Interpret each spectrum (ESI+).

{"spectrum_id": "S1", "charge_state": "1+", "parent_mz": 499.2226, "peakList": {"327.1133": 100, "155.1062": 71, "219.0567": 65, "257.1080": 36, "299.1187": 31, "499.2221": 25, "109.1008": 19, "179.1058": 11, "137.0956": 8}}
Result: Candidate ion formulas, none certain: C28H36O6P+ (score 0.49, explains 96%). By mass alone: 155.1062 C9H15O2+, 109.1008 C8H13+. Observed at 4.8 min.

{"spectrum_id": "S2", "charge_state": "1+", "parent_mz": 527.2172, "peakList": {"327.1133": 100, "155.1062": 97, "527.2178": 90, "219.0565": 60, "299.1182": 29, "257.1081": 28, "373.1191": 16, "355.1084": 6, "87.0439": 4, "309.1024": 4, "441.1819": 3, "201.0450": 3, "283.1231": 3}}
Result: Candidate ion formulas, none certain: C29H36O7P+ (score 0.42, explains 100%). Observed at 4.9 min.

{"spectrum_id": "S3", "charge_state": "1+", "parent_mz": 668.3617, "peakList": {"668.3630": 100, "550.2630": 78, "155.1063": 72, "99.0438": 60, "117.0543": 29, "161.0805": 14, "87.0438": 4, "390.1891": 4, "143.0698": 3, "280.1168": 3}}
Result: Candidate ion formulas, none certain: C34H54NO12+ (score 0.63, explains 100%). Under C34H54NO12+: fragments: 550.2630 C28H40NO10+, 390.1891 C21H28NO6+, 161.0805 C7H13O4+, 155.1063 C9H15O2+, 117.0543 C5H9O3+, 99.0438 C5H7O2+, 87.0438 C4H7O2+. Observed at 5.1 min.

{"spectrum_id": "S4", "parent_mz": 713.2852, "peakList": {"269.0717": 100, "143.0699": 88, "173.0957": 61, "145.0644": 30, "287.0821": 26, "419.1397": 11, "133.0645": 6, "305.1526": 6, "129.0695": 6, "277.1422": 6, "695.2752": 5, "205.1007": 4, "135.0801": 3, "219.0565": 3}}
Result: Candidate ion formulas, none certain: C41H46O9P+ (score 0.44, explains 100%). By mass alone: 143.0699 C7H11O3+, 129.0695 C10H9+. Observed at 5.1 min.

{"spectrum_id": "S5", "parent_mz": 478.2421, "peakList": {"113.0594": [100, "C6H9O2+"], "450.2112": [79, "C23H32NO8+ loss of C2H4"], "260.1275": [10, "C15H18NO3+"], "432.2007": [9, "C23H30NO7+ loss of C2H6O"], "127.0751": [8, "C7H11O2+"], "478.2412": [5, "C25H36NO8+ (precursor)"], "192.1015": [4, "C11H14NO2+"]}}
Result: C25H36NO8+; most likely C25H35NO8 as [M+H]+. No structure assigned. Estimated probability 0.73. Observed at 5.2 min.

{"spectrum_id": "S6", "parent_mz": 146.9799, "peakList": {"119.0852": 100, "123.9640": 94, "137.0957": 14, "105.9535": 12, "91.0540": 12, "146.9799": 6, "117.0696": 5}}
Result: No annotation. Observed at 5.4 min.

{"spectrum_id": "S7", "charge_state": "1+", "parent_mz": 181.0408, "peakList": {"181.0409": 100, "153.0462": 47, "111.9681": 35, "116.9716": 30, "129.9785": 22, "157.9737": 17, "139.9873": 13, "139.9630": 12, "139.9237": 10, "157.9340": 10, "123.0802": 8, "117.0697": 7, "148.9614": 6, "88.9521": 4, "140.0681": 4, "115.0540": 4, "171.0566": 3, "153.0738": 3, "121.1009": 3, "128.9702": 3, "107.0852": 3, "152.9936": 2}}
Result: Precursor loses CO to 153.0462. By mass alone: 117.0697 C9H9+, 115.0540 C9H7+. Observed at 5.4 min.

{"spectrum_id": "S8", "charge_state": "1+", "parent_mz": 422.2525, "peakList": {"147.0800": [100, "C10H11O+"], "155.1063": [57, "C9H15O2+"], "83.0854": [23, "C6H11+"], "215.1063": [9, "C14H15O2+"], "97.1010": [8, "C7H13+"], "175.1113": [8, "C12H15O+"], "231.1014": [8, "C14H15O3+ loss of C9H21NO3"], "212.0996": 4, "161.0957": [4, "C11H13O+"], "205.1223": [4, "C13H17O2+"], "213.1036": 4, "211.0964": 4, "233.1170": 3}}
Result: C23H36NO6+; most likely C23H32O6 as [M+NH4]+. No structure assigned. Estimated probability 0.85. Observed at 5.4 min.

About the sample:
Source: Homo sapiens
Instrument: Q Exactive
This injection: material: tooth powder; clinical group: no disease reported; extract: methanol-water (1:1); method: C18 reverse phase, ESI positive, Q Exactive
Dataset: phase2 1000 teeth
MassIVE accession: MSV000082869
